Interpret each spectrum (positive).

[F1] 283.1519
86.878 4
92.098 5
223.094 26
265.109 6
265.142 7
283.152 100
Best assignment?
Best ion formula, uncertain: C13H24NaO5+. Eluted at 1.0 min.
Annotated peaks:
  223.094 C10H16NaO4+
  265.142 C13H22NaO4+
  283.152 precursor

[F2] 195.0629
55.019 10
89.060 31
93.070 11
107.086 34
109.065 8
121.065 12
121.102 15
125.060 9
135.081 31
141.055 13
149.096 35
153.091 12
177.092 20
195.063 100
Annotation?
Best ion formula, uncertain: C8H12NaO4+. Eluted at 1.3 min.
Annotated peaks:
  55.019 C3H3O+
  89.060 C4H9O2+
  93.070 C7H9+
  109.065 C7H9O+
  121.065 C8H9O+
  125.060 C7H9O2+
  141.055 C7H9O3+
  195.063 precursor

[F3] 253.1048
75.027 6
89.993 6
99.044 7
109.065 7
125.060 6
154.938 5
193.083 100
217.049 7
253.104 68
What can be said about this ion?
Best ion formula, uncertain: C11H18NaO5+. Eluted at 1.3 min.
Annotated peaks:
  99.044 C5H7O2+
  109.065 C7H9O+
  125.060 C7H9O2+
  193.083 C9H14NaO3+
  253.104 precursor

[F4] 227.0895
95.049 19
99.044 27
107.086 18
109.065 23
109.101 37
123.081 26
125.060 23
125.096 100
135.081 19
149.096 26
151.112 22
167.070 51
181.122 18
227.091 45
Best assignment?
Best ion formula, uncertain: C9H16NaO5+. This ion alone may not settle the call. Eluted at 1.5 min.
Annotated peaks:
  95.049 C6H7O+
  99.044 C5H7O2+
  107.086 C8H11+
  109.065 C7H9O+
  109.101 C8H13+
  123.081 C8H11O+
  125.060 C7H9O2+
  125.096 C8H13O+
  135.081 C9H11O+
  167.070 C9H11O3+
  227.091 precursor

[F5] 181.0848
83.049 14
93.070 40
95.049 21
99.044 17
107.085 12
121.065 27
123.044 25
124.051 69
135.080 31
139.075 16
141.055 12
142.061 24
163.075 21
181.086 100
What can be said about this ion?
Best ion formula, uncertain: C10H13O3+. Eluted at 1.0 min.
Annotated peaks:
  83.049 C5H7O+
  93.070 C7H9+
  95.049 C6H7O+
  99.044 C5H7O2+
  107.085 C8H11+
  121.065 C8H9O+
  123.044 C7H7O2+
  135.080 C9H11O+
  139.075 C8H11O2+
  141.055 C7H9O3+
  163.075 C10H11O2+
  181.086 precursor

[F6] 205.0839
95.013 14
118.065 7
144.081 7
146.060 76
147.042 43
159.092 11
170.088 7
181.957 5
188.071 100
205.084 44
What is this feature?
Best ion formula, uncertain: C10H14NaO3+. This ion alone may not settle the call. Much of the strong signal is not assigned to this ion. Eluted at 1.1 min.

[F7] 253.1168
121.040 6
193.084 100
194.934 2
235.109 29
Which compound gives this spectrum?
Best ion formula, uncertain: C10H18N2NaO4+. This scan alone may not settle the call. Eluted at 1.1 min.
Annotated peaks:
  121.040 C6H5N2O+
  193.084 C9H14NaO3+

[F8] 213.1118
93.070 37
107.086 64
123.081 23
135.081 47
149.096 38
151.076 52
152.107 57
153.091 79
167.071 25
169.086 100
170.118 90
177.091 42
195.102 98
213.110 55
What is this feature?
Neutral losses: H2O to 195.102, 2 H2O to 177.091, C2H4O2 to 153.091, CH2O2 + H2O to 149.096. Fragments with one fitting formula: 169.086 C9H13O3+, 167.071 C9H11O3+, 153.091 C9H13O2+, 152.107 C9H14NO+, 151.076 C9H11O2+, 149.096 C10H13O+, 135.081 C9H11O+, 123.081 C8H11O+, 107.086 C8H11+, 93.070 C7H9+. Eluted at 1.2 min.

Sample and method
Sample origin: Homo sapiens
Mass spectrometer: Q Exactive
Study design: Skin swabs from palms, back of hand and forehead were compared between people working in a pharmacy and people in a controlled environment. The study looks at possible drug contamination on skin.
This injection: material: skin swab
Project: Pharm vs Control Skin study
Keywords: Skin, Metabolomics, Drugs
